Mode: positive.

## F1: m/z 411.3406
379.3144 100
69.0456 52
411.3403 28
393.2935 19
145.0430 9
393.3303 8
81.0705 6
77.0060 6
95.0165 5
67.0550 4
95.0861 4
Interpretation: Tentative formulas, best first: C24H47N2OS+ (score 0.21, explains 70%). Losses from the precursor: CH4O to 379.3144. By mass alone: 81.0705 C6H9+, 69.0456 C3H5N2+. Retention 13.4 min.

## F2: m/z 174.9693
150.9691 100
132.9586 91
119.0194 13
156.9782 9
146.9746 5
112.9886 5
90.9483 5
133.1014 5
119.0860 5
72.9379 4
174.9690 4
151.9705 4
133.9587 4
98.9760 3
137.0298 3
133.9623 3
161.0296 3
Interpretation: Likely inorganic or metal-containing ion. Retention 13.4 min.

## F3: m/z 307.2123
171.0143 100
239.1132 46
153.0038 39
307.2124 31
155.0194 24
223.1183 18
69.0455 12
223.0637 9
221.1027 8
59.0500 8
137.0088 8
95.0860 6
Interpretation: By mass alone: 95.0860 C7H11+, 69.0455 C3H5N2+, 59.0500 C3H7O+. Retention 13.5 min.

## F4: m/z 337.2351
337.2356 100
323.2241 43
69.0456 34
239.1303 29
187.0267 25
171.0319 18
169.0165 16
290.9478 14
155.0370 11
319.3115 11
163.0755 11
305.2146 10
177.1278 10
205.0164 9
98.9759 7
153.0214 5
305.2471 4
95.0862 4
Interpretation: Composition C18H34NaO4+; not identified further. This ion alone may not settle the call. Some main peaks are unassigned, so the spectrum may be mixed. Retention 13.5 min.

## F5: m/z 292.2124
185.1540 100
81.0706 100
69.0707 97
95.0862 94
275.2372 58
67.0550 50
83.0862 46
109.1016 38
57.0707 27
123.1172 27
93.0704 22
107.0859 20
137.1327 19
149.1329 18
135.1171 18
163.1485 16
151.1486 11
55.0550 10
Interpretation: Ion formula probably C14H30NO5+. Retention 13.5 min.
Annotated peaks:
  55.0550 C4H7+
  57.0707 C4H9+
  67.0550 C5H7+
  69.0707 C5H9+
  81.0706 C6H9+
  83.0862 C6H11+
  93.0704 C7H9+ loss of C7H21NO5
  95.0862 C7H11+ loss of C7H19NO5
  107.0859 C8H11+ loss of C6H19NO5
  109.1016 C8H13+ loss of C6H17NO5
  123.1172 C9H15+ loss of C5H15NO5
  135.1171 C10H15+ loss of C4H15NO5
  137.1327 C10H17+ loss of C4H13NO5
  149.1329 C11H17+ loss of C3H13NO5
  151.1486 C11H19+ loss of C3H11NO5
  163.1485 C12H19+ loss of C2H11NO5
  185.1540 C11H21O2+ loss of C3H9NO3

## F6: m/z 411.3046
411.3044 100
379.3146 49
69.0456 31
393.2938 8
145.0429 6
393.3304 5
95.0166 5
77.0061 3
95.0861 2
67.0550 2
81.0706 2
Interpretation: Tentative formulas, best first: C23H43N2O2S+ (score 0.40, explains 87%). Losses from the precursor: H2O to 393.2938. By mass alone: 69.0456 C3H5N2+. Retention 13.5 min.

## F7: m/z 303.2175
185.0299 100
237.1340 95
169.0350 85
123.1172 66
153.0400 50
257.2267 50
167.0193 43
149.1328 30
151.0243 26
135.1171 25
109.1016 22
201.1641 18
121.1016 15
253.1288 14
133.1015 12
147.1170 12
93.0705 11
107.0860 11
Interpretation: By mass alone: 123.1172 C9H15+, 109.1016 C8H13+, 93.0705 C7H9+. Retention 13.5 min.

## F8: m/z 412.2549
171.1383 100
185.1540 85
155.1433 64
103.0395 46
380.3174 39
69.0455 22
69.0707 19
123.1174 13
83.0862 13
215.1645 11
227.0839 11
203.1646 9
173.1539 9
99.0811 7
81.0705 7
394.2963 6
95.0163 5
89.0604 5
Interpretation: Likely formula C18H34O9 ([M+NH4]+, ion C18H38NO9+). Retention 13.5 min.
Annotated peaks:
  69.0707 C5H9+
  81.0705 C6H9+
  83.0862 C6H11+
  89.0604 C4H9O2+
  99.0811 C6H11O+
  103.0395 C4H7O3+
  123.1174 C9H15+
  155.1433 C10H19O+
  171.1383 C10H19O2+
  173.1539 C10H21O2+
  185.1540 C11H21O2+
  203.1646 C11H23O3+
  215.1645 C12H23O3+ loss of C6H15NO6

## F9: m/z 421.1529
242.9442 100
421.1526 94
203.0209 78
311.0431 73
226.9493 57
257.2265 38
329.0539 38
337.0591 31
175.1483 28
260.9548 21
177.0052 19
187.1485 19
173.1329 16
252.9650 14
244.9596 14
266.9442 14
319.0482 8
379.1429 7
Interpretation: By mass alone: 173.1329 C13H17+. Retention 13.5 min.

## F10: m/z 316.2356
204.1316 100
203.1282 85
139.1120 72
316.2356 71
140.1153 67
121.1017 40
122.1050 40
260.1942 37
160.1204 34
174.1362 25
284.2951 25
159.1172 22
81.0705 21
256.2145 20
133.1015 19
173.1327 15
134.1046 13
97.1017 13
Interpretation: Losses from the precursor: C2H4O2 to 256.2145. By mass alone: 139.1120 C9H15O+, 133.1015 C10H13+, 121.1017 C9H13+, 97.1017 C7H13+, 81.0705 C6H9+. Retention 13.5 min.

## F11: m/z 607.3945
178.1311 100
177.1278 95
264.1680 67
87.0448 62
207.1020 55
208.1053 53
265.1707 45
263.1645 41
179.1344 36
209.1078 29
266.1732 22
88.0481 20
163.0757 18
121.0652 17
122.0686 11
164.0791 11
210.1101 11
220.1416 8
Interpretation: By mass alone: 121.0652 C8H9O+, 87.0448 C4H7O2+. Retention 13.6 min.

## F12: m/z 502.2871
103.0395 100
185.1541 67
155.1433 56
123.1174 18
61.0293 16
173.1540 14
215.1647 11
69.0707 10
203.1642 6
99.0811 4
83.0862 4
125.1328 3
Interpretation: Likely formula C21H40O12 ([M+NH4]+, ion C21H44NO12+). Retention 13.6 min.
Annotated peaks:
  61.0293 C2H5O2+
  69.0707 C5H9+
  83.0862 C6H11+
  99.0811 C6H11O+
  103.0395 C4H7O3+
  123.1174 C9H15+
  155.1433 C10H19O+
  173.1540 C10H21O2+
  185.1541 C11H21O2+
  203.1642 C11H23O3+
  215.1647 C12H23O3+

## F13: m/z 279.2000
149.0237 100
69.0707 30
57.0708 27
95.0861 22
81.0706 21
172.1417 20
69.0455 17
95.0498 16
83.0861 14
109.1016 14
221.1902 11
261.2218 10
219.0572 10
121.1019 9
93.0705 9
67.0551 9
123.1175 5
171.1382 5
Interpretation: Composition C13H28NO5+; not identified further. What was isolated is the M+1 isotope of that ion. Retention 13.6 min.

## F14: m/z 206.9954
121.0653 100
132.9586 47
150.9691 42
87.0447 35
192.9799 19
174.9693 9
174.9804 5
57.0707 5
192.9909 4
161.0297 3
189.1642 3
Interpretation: Probably not a sample metabolite as such: iron adduct ion, FeC5H11O5+. Retention 13.6 min.

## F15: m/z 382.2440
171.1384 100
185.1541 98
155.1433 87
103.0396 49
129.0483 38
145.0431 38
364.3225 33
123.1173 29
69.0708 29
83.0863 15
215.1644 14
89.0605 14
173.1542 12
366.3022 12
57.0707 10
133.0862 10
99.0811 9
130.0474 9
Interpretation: Tentative formulas, best first: C17H36NO8+ (score 0.50, explains 73%). If right, neutral C17H32O8, [M+NH4]+. Under C17H36NO8+: assigned ions: 215.1644 C12H23O3+, 185.1541 C11H21O2+, 173.1542 C10H21O2+, 171.1384 C10H19O2+, 155.1433 C10H19O+, 133.0862 C6H13O3+, 123.1173 C9H15+, 103.0396 C4H7O3+, 99.0811 C6H11O+, 89.0605 C4H9O2+, 83.0863 C6H11+, 69.0708 C5H9+, 57.0707 C4H9+. Retention 13.6 min.

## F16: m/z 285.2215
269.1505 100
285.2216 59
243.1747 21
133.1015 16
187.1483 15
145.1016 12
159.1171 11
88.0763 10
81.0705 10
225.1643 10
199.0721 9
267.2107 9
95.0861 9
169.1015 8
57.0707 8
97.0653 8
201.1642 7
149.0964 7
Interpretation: Ion formula probably C20H29O+. Retention 13.6 min.

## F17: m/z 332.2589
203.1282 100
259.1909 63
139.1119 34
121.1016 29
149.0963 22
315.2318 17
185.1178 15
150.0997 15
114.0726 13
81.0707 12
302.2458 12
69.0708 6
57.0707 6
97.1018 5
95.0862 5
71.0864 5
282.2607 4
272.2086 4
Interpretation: By mass alone: 121.1016 C9H13+, 97.1018 C7H13+, 95.0862 C7H11+, 81.0707 C6H9+, 69.0708 C5H9+, 57.0707 C4H9+. Retention 13.6 min.

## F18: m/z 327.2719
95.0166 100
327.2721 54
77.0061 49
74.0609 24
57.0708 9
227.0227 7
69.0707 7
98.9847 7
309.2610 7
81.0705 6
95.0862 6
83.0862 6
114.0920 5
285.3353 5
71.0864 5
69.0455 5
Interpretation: By mass alone: 114.0920 C6H12NO+, 95.0862 C7H11+, 83.0862 C6H11+, 81.0705 C6H9+, 74.0609 C3H8NO+, 69.0707 C5H9+. Retention 13.6 min.

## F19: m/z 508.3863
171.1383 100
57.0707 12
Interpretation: [M+NH4]+ of C26H50O8; a weak lead is CCCCC(CC)C(=O)OCCOCCOCCOCCOCCOC(=O)C(CC)CCCC or something close to it. Retention 13.6 min.
Structure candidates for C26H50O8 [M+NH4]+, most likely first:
  CCCCC(CC)C(=O)OCCOCCOCCOCCOCCOC(=O)C(CC)CCCC 0.34
  CCCCCCCC(=O)OCCOCCOCCOCCOCCOC(=O)C(CC)CCCC 0.03
  other 0.63
Annotated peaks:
  57.0707 C4H9+
  171.1383 C10H19O2+

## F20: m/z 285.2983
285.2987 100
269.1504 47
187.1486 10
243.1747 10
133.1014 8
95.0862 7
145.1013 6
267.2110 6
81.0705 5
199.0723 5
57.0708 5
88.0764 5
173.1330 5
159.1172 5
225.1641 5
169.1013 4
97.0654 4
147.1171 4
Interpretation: By mass alone: 81.0705 C6H9+, 57.0708 C4H9+. Retention 13.6 min.

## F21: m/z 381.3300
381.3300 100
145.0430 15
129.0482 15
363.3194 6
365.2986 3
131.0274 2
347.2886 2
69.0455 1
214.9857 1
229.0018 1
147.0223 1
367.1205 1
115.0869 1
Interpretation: Losses from the precursor: H2O to 363.3194. By mass alone: 69.0455 C3H5N2+. Retention 13.6 min.

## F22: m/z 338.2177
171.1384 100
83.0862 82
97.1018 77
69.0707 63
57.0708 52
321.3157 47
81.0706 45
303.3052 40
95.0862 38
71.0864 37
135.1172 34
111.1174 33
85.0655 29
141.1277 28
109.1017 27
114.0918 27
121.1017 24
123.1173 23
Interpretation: Tentative formulas, best first: C15H32NO7+ (score 0.78, explains 90%). Under C15H32NO7+: fragment formulas: 171.1384 C10H19O2+, 141.1277 C9H17O+, 135.1172 C10H15+, 123.1173 C9H15+, 121.1017 C9H13+, 111.1174 C8H15+, 109.1017 C8H13+, 97.1018 C7H13+, 95.0862 C7H11+, 85.0655 C5H9O+, 83.0862 C6H11+, 81.0706 C6H9+, 71.0864 C5H11+, 69.0707 C5H9+, 57.0708 C4H9+. Retention 13.6 min.

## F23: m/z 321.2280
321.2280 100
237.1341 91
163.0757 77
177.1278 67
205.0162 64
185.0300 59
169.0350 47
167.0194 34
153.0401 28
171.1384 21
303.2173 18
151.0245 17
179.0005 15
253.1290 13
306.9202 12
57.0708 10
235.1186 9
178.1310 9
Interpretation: Tentative formulas, best first: C16H33O6+ (score 0.67, explains 47%). If right, neutral C16H32O6, [M+H]+. Under C16H33O6+: fragments: 303.2173 C16H31O5+, 237.1341 C10H21O6+, 235.1186 C10H19O6+, 171.1384 C10H19O2+, 163.0757 C10H11O2+, 153.0401 C4H9O6+, 151.0245 C4H7O6+, 57.0708 C4H9+. Losses from the precursor: H2O to 303.2173. Retention 13.6 min.

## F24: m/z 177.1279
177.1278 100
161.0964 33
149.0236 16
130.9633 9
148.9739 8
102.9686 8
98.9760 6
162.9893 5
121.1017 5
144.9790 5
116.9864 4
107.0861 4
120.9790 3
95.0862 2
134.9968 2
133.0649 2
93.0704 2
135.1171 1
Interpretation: Ion formula probably C12H17O+. Retention 13.7 min.

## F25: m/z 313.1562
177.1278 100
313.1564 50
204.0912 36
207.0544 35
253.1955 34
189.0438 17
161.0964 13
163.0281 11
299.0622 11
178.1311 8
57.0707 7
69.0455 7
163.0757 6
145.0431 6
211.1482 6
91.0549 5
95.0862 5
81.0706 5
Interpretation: By mass alone: 91.0549 C7H7+, 69.0455 C3H5N2+, 57.0707 C4H9+. Retention 13.7 min.

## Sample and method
Mass spectrometer: Q Exactive
Run type: blank
Study: Tiny Earth JGI strains Batch 1
